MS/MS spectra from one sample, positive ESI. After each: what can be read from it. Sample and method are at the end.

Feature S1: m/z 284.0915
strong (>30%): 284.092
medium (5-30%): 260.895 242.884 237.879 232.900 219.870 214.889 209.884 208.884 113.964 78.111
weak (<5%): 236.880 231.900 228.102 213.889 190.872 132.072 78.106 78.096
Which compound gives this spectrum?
Best ion formula, uncertain: C16H14NO4+. A better scan would help confirm this. It comes off at 424 s.

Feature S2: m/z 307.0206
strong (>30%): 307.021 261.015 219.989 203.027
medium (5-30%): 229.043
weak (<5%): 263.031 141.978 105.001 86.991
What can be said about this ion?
[M+H]+ of C13H10N2O3S2; best candidate, uncertain: O=C(O)C1CSC(c2csc(-c3ccccc3O)n2)=N1. Class: Carboxylic acids and derivatives. (p = 0.55). It comes off at 426 s.
Ranked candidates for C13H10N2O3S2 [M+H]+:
O=C(O)C1CSC(c2csc(-c3ccccc3O)n2)=N1, p=0.55
C=COc1ccc2nc(C3=NC(C(=O)O)CS3)sc2c1, p=0.06
O=C(O)C1CSC(C=Cc2nc3ccc(O)cc3s2)=N1, p=0.03
something else, p=0.36
Peak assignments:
m/z 307.021 C13H11N2O3S2+ precursor
m/z 263.031 C12H11N2OS2+ (loss of CO2)
m/z 261.015 C12H9N2OS2+ (loss of CH2O2)
m/z 229.043 C12H9N2OS+ (loss of CH2O2S)
m/z 219.989 C10H6NOS2+ (loss of C3H5NO2)
m/z 203.027 C10H7N2OS+
m/z 141.978 C5H4NS2+
m/z 105.001 C3H5O2S+
m/z 86.991 C3H3OS+

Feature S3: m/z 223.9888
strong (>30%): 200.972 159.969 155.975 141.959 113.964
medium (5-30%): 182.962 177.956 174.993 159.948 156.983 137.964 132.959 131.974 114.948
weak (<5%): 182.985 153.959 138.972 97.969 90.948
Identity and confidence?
Reads as inorganic or metal-containing ion. (p = 0.80). It comes off at 397 s.

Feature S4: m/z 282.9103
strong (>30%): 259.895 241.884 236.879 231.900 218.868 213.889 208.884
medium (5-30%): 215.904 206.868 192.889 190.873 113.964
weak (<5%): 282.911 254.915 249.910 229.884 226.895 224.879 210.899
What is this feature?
Reads as inorganic or metal-containing ion. (p = 0.80). It comes off at 392 s.

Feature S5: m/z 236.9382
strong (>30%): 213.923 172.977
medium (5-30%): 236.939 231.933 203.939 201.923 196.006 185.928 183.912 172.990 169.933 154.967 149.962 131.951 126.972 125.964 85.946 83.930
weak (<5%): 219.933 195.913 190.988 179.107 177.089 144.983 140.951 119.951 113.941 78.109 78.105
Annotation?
Reads as inorganic or metal-containing ion. (p = 0.80). It comes off at 397 s.

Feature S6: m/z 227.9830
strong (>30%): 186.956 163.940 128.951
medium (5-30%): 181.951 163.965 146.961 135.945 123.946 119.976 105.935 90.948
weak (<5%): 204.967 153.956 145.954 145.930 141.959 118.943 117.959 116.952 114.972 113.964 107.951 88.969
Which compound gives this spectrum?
Reads as inorganic or metal-containing ion. (p = 0.80). It comes off at 421 s.

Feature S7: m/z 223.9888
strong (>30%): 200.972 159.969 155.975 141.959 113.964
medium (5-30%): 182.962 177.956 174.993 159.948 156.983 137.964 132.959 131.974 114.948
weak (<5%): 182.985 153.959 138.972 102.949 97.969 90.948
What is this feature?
Reads as inorganic or metal-containing ion. (p = 0.80). It comes off at 392 s.

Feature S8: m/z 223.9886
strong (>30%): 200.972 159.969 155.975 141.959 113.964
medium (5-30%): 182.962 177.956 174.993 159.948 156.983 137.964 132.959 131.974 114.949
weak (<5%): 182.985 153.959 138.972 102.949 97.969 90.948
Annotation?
Reads as inorganic or metal-containing ion. (p = 0.80). It comes off at 418 s.

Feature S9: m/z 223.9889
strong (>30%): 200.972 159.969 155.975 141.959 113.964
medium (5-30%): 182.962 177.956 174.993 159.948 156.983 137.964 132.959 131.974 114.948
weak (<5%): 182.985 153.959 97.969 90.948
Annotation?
Reads as inorganic or metal-containing ion. (p = 0.80). It comes off at 402 s.

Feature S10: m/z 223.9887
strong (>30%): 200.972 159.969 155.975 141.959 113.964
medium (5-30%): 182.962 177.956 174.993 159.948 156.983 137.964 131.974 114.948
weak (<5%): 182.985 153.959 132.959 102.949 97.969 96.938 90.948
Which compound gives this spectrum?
Reads as inorganic or metal-containing ion. (p = 0.80). It comes off at 407 s.

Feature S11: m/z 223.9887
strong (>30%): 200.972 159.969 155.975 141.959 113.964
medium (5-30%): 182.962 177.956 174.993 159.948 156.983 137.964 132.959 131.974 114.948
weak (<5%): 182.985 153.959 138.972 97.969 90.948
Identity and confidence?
Reads as inorganic or metal-containing ion. (p = 0.80). It comes off at 423 s.

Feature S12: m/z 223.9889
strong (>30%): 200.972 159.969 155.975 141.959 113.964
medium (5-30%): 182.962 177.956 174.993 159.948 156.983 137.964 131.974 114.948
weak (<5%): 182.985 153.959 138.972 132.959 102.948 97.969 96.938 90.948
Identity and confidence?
Reads as inorganic or metal-containing ion. (p = 0.80). It comes off at 413 s.

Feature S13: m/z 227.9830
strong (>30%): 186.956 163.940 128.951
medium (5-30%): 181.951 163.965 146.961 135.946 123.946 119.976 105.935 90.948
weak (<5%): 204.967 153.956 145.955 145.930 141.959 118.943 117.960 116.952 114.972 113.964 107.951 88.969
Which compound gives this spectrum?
Reads as inorganic or metal-containing ion. (p = 0.80). It comes off at 415 s.

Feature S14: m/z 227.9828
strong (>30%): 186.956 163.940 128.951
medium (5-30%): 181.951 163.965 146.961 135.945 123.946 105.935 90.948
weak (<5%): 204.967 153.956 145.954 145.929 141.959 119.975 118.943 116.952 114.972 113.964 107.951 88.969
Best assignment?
Reads as inorganic or metal-containing ion. (p = 0.80). It comes off at 395 s.

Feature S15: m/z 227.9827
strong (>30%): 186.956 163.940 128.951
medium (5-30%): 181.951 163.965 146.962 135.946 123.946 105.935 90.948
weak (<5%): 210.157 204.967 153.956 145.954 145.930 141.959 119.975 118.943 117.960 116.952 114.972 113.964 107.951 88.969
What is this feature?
Reads as inorganic or metal-containing ion. (p = 0.80). It comes off at 410 s.

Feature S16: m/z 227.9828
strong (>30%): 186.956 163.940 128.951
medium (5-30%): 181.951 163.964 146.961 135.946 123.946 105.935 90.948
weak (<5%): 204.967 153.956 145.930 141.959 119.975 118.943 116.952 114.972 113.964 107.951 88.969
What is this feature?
Reads as inorganic or metal-containing ion. (p = 0.80). It comes off at 400 s.

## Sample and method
Acquired on: Q Exactive
Run type: pooled QC
Title: Iron titration into siderophore standards - negative ionization
Tags: siderophore, negative ionization mode, iron-binding, metal-binding
Accession: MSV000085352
